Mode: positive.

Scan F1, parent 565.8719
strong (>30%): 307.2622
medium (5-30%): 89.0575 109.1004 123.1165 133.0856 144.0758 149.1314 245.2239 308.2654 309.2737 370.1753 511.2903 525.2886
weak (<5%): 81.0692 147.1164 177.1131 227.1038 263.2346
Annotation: Low-mass fragments fit 149.1314 C11H17+, 144.0758 C5H10N3O2+, 133.0856 C6H13O3+, 123.1165 C9H15+, 109.1004 C8H13+. Commonly read as 133.0856 (polyethylene glycol unit), though other structures fit. No formula scored well. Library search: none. Eluted at 408 s.

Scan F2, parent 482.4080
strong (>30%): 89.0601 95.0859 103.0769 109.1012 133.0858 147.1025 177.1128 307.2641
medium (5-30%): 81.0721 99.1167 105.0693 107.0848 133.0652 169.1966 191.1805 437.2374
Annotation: Low-mass fragments fit 133.0858 C6H13O3+, 109.1012 C8H13+, 107.0848 C8H11+, 105.0693 C8H9+, 99.1167 C7H15+. Commonly read as 133.0858 (polyethylene glycol unit), though other structures fit. No formula scored well. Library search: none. Eluted at 479 s.

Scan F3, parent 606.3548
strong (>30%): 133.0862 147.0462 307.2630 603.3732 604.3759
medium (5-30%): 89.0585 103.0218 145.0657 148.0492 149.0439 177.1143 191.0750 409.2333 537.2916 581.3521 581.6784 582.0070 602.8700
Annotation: Low-mass fragments fit 149.0439 C5H9O5+. No formula scored well. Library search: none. Eluted at 451 s.

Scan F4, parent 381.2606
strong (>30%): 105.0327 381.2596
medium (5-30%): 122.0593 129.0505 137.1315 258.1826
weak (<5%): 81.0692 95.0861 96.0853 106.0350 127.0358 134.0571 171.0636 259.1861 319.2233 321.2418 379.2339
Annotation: Low-mass fragments fit 137.1315 C10H17+, 122.0593 C7H8NO+, 81.0692 C6H9+. No formula scored well. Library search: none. Eluted at 360 s.

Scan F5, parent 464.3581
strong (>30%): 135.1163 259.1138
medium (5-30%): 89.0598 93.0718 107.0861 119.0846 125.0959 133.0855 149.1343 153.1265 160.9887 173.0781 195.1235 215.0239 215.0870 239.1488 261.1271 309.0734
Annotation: Low-mass fragments fit 153.1265 C10H17O+, 135.1163 C10H15+, 133.0855 C6H13O3+, 125.0959 C8H13O+, 119.0846 C9H11+, 89.0598 C4H9O2+. No formula scored well. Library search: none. Eluted at 361 s.

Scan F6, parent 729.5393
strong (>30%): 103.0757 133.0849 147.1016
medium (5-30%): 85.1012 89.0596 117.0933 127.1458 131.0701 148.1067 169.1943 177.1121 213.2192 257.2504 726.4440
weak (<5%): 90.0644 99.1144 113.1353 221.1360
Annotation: Low-mass fragments fit 169.1943 C12H25+, 131.0701 C6H11O3+, 89.0596 C4H9O2+, 85.1012 C6H13+. Commonly read as 89.0596 (polyethylene glycol unit), though other structures fit. No formula scored well. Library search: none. Eluted at 464 s.

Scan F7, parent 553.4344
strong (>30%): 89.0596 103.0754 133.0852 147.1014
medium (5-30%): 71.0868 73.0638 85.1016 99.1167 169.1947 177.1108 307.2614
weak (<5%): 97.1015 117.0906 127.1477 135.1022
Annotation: Low-mass fragments fit 169.1947 C12H25+, 147.1014 C7H15O3+, 133.0852 C6H13O3+, 103.0754 C5H11O2+, 99.1167 C7H15+, 89.0596 C4H9O2+. Commonly read as 133.0852 (polyethylene glycol unit), 89.0596 (polyethylene glycol unit), though other structures fit. No formula scored well. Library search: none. Eluted at 472 s.

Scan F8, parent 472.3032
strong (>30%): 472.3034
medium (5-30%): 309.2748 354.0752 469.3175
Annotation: Tentatively glycodeoxycholic acid, CC(CCC(=O)NCC(=O)O)C1CCC2C3CCC4CC(O)CCC4(C)C3CC(O)C12C or a related isomer (C26H43NO5, [M+Na]+). Eluted at 501 s.

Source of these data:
Source given for the study: Marine Sediment
MS platform: impact
Material: marine reef sediment
Method: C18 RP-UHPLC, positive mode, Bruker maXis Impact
Extract: 50% methanol
Project: SEED Sediment Samples Dec 2018
Repository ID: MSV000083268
